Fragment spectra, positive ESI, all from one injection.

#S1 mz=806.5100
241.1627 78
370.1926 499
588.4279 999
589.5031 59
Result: Ion C48H69N3NaO6+, likely [M+Na]+ of C48H69N3O6; structure open. Likely class: Benzene and substituted derivatives. A better scan would help confirm this. tR 14.6 min.
Ranked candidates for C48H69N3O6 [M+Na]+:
- Irganox 3114, CC(C)(C)c1cc(Cn2c(=O)n(Cc3cc(C(C)(C)C)c(O)c(C(C)(C)C)c3)c(=O)n(Cc3cc(C(C)(C)C)c(O)c(C(C)(C)C)c3)c2=O)cc(C(C)(C)C)c1O 0.30
- other 0.70
Assigned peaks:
- 370.1926 = C24H24N3O+

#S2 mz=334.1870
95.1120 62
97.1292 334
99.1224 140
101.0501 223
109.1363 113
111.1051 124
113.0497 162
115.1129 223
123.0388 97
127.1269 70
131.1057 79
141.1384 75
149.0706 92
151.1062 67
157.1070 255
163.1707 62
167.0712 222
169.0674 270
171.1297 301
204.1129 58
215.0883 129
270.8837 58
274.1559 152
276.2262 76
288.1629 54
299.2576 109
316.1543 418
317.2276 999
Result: By mass alone: 141.1384 C8H17N2+. tR 14.6 min.

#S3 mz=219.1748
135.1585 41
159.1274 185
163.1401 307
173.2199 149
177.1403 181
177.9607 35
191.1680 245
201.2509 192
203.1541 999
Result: Ion formula probably C15H23O+. A better scan would help confirm this. Much of the strong signal is not assigned to this ion. tR 14.5 min.

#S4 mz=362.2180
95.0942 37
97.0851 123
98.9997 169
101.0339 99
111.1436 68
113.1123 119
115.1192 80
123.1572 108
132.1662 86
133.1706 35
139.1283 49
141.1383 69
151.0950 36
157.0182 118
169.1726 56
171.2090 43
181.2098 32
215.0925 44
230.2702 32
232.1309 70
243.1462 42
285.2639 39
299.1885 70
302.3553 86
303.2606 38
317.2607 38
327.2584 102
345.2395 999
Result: The ion is C17H32NO7+. A better scan would help confirm this. Much of the strong signal is not assigned to this ion. tR 15.0 min.

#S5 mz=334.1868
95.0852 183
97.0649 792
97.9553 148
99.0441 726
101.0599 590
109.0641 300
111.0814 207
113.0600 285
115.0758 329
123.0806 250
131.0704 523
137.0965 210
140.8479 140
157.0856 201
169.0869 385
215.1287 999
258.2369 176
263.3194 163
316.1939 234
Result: Ion formula probably C15H28NO7+. The call may need more than this one scan. tR 14.8 min.
Assigned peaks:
- 215.1287 = C11H19O4+
- 169.0869 = C9H13O3+
- 157.0856 = C8H13O3+
- 137.0965 = C9H13O+
- 131.0704 = C6H11O3+
- 123.0806 = C8H11O+
- 115.0758 = C6H11O2+
- 113.0600 = C6H9O2+
- 111.0814 = C7H11O+
- 109.0641 = C7H9O+
- 101.0599 = C5H9O2+
- 99.0441 = C5H7O2+
- 97.0649 = C6H9O+
- 95.0852 = C7H11+

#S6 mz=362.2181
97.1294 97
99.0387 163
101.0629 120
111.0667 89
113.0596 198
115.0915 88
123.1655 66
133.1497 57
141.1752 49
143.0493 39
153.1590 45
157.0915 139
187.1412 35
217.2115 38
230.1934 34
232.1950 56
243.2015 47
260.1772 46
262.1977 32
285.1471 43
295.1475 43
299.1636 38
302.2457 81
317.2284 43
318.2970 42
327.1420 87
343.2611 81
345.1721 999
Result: The ion is C17H32NO7+. A better scan would help confirm this. Much of the strong signal is not assigned to this ion. tR 14.9 min.

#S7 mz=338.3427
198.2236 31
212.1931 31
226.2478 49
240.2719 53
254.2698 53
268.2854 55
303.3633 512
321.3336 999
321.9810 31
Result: The ion is C22H44NO+. A better scan would help confirm this. Much of the strong signal is not assigned to this ion. tR 14.5 min.

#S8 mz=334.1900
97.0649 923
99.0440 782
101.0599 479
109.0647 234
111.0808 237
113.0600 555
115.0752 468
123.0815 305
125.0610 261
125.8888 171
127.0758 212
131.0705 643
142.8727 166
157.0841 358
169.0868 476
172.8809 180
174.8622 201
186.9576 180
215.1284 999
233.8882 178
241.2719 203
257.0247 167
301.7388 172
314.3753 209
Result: By mass alone: 127.0758 C7H11O2+, 123.0815 C8H11O+, 113.0600 C6H9O2+, 111.0808 C7H11O+, 101.0599 C5H9O2+. tR 14.9 min.

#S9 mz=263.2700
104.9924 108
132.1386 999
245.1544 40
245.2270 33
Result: Ion formula probably C14H35N2O2+. tR 14.6 min.
Assigned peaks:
- 132.1386 = C7H18NO+

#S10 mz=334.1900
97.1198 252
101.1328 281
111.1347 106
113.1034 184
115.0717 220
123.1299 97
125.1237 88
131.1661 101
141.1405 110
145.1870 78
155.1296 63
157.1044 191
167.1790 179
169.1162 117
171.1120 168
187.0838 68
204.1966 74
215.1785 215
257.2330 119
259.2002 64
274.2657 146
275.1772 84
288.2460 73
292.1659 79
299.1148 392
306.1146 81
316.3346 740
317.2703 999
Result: By mass alone: 167.1790 C12H23+, 101.1328 C7H17+. tR 14.2 min.

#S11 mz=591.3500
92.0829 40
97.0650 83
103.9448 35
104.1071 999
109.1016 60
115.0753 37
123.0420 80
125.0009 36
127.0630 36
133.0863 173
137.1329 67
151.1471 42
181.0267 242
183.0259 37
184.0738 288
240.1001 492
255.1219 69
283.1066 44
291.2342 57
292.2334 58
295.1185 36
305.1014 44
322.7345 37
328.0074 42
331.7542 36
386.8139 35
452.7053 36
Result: By mass alone: 137.1329 C10H17+, 133.0863 C6H13O3+, 109.1016 C8H13+, 104.1071 C5H14NO+, 97.0650 C6H9O+. Possible markers: 133.0863 (polyethylene glycol unit), 104.1071 (choline). tR 14.3 min.

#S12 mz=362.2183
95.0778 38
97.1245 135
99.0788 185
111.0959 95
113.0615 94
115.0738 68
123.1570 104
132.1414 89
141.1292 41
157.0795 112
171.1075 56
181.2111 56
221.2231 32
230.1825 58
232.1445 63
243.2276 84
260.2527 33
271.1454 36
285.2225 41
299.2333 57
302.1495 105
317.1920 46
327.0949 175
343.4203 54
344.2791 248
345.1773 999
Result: The ion is C17H32NO7+. A better scan would help confirm this. tR 14.7 min.

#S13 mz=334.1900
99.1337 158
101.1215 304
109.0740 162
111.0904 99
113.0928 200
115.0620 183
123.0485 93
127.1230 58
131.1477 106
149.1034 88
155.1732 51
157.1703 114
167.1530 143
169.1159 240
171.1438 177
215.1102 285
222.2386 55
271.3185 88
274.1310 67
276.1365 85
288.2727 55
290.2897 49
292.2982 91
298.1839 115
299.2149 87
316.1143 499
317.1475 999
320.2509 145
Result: By mass alone: 157.1703 C9H21N2+, 127.1230 C7H15N2+. tR 14.9 min.

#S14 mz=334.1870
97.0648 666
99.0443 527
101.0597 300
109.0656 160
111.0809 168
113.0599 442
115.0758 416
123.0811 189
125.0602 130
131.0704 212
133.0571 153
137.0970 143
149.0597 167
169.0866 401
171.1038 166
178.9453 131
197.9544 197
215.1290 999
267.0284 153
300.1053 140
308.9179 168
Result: Ion formula probably C15H28NO7+. The call may need more than this one scan. tR 14.6 min.
Assigned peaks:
- 215.1290 = C11H19O4+
- 171.1038 = C12H13N+•
- 169.0866 = C9H13O3+
- 149.0597 = C9H9O2+
- 137.0970 = C9H13O+
- 131.0704 = C6H11O3+
- 125.0602 = C7H9O2+
- 123.0811 = C8H11O+
- 115.0758 = C6H11O2+
- 113.0599 = C6H9O2+
- 111.0809 = C7H11O+
- 109.0656 = C7H9O+
- 101.0597 = C5H9O2+
- 99.0443 = C5H7O2+
- 97.0648 = C6H9O+

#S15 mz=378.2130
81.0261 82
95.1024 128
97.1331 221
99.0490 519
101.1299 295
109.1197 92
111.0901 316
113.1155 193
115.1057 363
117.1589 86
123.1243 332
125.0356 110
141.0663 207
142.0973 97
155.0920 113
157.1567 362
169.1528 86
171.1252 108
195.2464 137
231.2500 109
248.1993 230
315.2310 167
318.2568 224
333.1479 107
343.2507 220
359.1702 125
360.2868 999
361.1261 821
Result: By mass alone: 142.0973 C6H12N3O+, 141.0663 C6H9N2O2+. tR 14.6 min.

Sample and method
Species: Homo sapiens
Acquired on: LTQ Velos ETD
Method: LC-MS/MS lipidomics, positive mode
Material: blood plasma
Dataset: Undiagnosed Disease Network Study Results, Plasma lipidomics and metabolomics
